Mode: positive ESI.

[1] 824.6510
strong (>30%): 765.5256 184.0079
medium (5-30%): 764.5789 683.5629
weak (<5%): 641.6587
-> C48H91NO7P+; most likely C48H90NO7P as [M+H]+. No structure assigned. A better scan would help confirm this. (p = 0.77). RT 23.0 min.
Assigned peaks: 641.6587 = C45H85O+

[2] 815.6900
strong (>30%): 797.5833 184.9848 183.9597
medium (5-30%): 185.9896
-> Best ion formula, uncertain: C47H94N2O6P+. What was isolated is the M+2 isotope of that ion. RT 23.3 min.

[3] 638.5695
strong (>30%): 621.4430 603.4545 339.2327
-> Best ion formula, uncertain: C39H76NO5+. Much of the strong signal is not assigned to this ion. RT 23.3 min.

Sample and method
Source: Homo sapiens
Mass spectrometer: LTQ Velos ETD
Run details: material: blood plasma; clinical group: undiagnosed disease network participant (proband or relative); method: LC-MS/MS lipidomics, positive mode
Data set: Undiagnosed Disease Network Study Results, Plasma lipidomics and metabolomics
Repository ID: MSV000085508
